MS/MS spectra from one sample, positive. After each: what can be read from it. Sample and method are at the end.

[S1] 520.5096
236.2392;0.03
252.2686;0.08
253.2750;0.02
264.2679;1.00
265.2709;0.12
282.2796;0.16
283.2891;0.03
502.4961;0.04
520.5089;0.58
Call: The ion is C34H66NO2+. Eluted at 10.0 min.

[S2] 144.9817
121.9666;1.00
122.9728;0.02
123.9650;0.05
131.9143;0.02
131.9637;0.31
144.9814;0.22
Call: Likely inorganic or metal-containing ion. Confidence 0.80. Eluted at 10.1 min.

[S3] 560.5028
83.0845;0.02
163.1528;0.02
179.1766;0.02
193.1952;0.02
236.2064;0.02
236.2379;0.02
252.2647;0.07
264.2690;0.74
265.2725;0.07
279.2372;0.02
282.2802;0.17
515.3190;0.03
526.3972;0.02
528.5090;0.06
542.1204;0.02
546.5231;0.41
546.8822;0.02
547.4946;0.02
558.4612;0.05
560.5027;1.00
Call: Tentatively the lipid Cer 36:4;O2 (C36H65NO3, [M+H]+). This scan alone may not settle the call. Confidence 0.69. Eluted at 9.9 min.
Assigned peaks: 560.5027: precursor; 282.2802: C18H36NO+; 264.2690: C18H34N+

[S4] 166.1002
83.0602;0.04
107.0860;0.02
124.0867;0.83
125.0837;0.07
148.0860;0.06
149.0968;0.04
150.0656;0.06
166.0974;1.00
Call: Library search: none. No formula scored well. Eluted at 10.1 min.

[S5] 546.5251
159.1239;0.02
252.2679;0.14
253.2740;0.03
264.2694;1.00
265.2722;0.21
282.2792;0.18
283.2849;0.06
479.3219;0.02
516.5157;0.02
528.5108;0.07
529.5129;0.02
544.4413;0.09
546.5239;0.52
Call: The ion is C36H68NO2+. This scan alone may not settle the call. Confidence 0.98. Eluted at 10.0 min.
Assigned peaks: 546.5239: precursor; 282.2792: C18H36NO+; 264.2694: C18H34N+

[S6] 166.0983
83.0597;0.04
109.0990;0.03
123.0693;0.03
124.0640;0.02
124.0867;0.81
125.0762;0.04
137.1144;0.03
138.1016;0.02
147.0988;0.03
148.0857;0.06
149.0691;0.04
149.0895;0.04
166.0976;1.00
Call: Best ion formula, uncertain: C8H12N3O+. This scan alone may not settle the call. Confidence 0.82. Eluted at 10.0 min.
Assigned peaks: 166.0976: precursor; 124.0867: C6H10N3+ (loss of C2H2O); 83.0597: C4H7N2+ (loss of C4H5NO)

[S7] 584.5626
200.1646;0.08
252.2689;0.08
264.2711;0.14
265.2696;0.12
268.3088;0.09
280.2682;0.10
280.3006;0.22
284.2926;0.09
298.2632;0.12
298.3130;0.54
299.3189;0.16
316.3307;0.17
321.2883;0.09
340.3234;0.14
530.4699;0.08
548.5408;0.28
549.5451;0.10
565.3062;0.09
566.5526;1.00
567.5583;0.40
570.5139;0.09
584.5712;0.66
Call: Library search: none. No formula scored well. Losses from the precursor: H2O to 566.5526, 2 H2O to 548.5408. Eluted at 9.9 min.

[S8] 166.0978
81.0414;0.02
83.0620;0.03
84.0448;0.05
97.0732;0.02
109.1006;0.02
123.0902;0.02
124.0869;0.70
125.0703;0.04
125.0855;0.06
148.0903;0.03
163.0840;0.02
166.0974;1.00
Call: Ion C8H12N3O+, likely [M+H]+ of C8H11N3O; structure open. This scan alone may not settle the call. Confidence 0.89. Eluted at 10.0 min.
Assigned peaks: 166.0974: precursor; 125.0703: C6H9N2O+ (loss of C2H3N); 124.0869: C6H10N3+ (loss of C2H2O); 84.0448: C4H6NO+ (loss of C4H6N2)

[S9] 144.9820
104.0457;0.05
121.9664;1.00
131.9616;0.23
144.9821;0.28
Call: Best ion formula, uncertain: C2H7ClO3P+. This scan alone may not settle the call. Much of the strong signal is not assigned to this ion. Eluted at 10.1 min.

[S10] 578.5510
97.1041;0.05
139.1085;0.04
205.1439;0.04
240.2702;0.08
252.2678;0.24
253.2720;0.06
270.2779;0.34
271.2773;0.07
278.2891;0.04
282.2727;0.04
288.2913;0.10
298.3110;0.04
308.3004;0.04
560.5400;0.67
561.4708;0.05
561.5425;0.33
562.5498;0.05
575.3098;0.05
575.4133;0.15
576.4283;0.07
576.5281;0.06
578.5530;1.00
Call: Likely the lipid Cer 37:2;O2 (C37H71NO3, [M+H]+). Eluted at 10.0 min.

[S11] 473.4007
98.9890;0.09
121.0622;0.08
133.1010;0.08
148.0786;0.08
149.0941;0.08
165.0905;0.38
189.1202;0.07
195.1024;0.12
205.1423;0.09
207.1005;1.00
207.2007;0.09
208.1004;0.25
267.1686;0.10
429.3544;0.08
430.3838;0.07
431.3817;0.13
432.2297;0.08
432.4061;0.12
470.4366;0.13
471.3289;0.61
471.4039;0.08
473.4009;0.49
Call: The ion is C31H53O3+. This scan alone may not settle the call. Eluted at 10.0 min.

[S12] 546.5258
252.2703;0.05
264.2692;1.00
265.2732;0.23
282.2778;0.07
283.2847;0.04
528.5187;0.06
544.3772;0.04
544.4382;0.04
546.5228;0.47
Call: The ion is C36H68NO2+. Likely class: Sphingolipids. This scan alone may not settle the call. Confidence 0.98. Eluted at 10.0 min.
Assigned peaks: 546.5228: precursor; 264.2692: C18H34N+

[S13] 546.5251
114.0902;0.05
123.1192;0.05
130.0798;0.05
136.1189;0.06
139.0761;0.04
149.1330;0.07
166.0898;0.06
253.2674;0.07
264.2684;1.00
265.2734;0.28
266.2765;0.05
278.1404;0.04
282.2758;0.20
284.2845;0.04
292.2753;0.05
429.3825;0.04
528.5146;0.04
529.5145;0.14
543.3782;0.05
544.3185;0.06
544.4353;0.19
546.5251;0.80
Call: The ion is C36H68NO2+. Likely class: Sphingolipids. This scan alone may not settle the call. Confidence 0.98. Eluted at 10.0 min.
Assigned peaks: 546.5251: precursor; 264.2684: C18H34N+; 149.1330: C11H17+

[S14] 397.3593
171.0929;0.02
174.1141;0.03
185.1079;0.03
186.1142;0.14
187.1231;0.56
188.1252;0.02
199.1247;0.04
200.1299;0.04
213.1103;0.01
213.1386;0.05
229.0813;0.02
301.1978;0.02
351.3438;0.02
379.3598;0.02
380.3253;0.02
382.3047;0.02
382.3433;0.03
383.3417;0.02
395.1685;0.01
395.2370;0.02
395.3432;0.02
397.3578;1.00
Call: Best ion formula, uncertain: C27H45N2+. This scan alone may not settle the call. Confidence 0.81. Eluted at 10.1 min.
Assigned peaks: 397.3578: precursor; 213.1386: C14H17N2+ (loss of C13H28); 187.1231: C12H15N2+; 185.1079: C12H13N2+

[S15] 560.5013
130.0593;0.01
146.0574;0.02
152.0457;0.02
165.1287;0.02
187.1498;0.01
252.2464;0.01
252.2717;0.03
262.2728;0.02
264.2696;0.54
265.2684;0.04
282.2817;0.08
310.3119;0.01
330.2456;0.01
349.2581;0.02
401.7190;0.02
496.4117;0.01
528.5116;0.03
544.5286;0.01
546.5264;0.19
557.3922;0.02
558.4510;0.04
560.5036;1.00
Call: Tentatively the lipid Cer 34:1;O2 (C34H67NO3, [M+Na]+). Another ion of the same compound would help confirm this. Confidence 0.69. Eluted at 9.9 min.
Assigned peaks: 560.5036: precursor; 264.2696: C18H34N+

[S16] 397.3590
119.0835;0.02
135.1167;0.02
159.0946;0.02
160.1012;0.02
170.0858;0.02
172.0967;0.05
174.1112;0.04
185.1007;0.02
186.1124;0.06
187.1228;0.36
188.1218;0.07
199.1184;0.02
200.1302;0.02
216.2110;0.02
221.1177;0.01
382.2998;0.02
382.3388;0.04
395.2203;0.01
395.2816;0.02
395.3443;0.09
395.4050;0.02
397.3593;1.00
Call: Best ion formula, uncertain: C27H45N2+. This scan alone may not settle the call. Confidence 0.81. Eluted at 10.1 min.
Assigned peaks: 397.3593: precursor; 187.1228: C12H15N2+; 135.1167: C10H15+

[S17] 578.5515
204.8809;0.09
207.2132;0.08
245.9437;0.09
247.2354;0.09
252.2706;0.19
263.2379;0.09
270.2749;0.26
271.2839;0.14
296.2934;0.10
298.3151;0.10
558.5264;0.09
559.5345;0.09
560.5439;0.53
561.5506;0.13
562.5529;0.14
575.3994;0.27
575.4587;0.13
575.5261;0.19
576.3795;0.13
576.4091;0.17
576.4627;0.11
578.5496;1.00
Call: Best ion formula, uncertain: C37H72NO3+. Eluted at 9.9 min.

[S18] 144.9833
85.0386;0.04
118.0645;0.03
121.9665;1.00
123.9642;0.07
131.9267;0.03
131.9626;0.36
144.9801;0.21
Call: Likely inorganic or metal-containing ion. Confidence 0.80. Eluted at 10.0 min.

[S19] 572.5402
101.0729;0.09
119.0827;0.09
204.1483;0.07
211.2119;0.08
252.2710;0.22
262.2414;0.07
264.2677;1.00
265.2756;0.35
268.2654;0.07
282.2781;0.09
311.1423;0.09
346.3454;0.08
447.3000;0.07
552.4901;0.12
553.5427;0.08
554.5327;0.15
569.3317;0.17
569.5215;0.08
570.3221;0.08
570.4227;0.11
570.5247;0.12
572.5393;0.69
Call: The ion is C38H70NO2+. Eluted at 10.1 min.

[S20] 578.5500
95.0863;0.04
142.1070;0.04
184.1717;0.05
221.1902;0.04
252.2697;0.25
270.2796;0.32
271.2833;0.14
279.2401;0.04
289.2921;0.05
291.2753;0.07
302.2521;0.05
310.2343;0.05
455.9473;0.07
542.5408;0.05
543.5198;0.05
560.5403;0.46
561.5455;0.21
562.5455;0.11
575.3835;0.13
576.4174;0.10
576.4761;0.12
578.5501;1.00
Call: Best ion formula, uncertain: C37H72NO3+. Eluted at 10.0 min.

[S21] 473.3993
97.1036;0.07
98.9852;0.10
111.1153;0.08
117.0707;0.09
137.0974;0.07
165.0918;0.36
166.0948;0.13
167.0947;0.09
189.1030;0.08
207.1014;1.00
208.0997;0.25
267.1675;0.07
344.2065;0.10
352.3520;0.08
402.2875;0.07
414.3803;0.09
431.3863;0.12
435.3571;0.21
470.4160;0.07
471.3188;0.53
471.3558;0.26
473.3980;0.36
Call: [M+H]+ of C31H52O3; a weak lead is alpha-TOCHOPHERYL ACETATE, CC(=O)Oc1c(C)c(C)c2c(c1C)CCC(C)(CCCC(C)CCCC(C)CCCC(C)C)O2 or something close to it. Eluted at 10.1 min.

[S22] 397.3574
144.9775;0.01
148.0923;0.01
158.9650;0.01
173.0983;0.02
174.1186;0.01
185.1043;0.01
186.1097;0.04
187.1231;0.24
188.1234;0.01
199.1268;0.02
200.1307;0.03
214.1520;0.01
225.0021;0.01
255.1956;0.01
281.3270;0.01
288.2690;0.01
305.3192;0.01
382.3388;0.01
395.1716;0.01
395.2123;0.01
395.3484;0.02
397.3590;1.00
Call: Best ion formula, uncertain: C27H45N2+. This scan alone may not settle the call. Confidence 0.81. Eluted at 10.1 min.
Assigned peaks: 397.3590: precursor; 288.2690: C20H34N+ (loss of C7H11N); 200.1307: C13H16N2+•; 187.1231: C12H15N2+

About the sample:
Species: Homo sapiens
Acquired on: maXis
Preparation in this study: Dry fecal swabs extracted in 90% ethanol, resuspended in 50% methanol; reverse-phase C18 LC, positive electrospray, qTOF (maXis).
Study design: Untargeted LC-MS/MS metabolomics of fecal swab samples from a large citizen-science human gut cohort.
Clinical group: unhealthy (not otherwise specified)
Extract: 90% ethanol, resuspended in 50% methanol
Material: feces
Dataset: AmericanGut3K dataset
Repository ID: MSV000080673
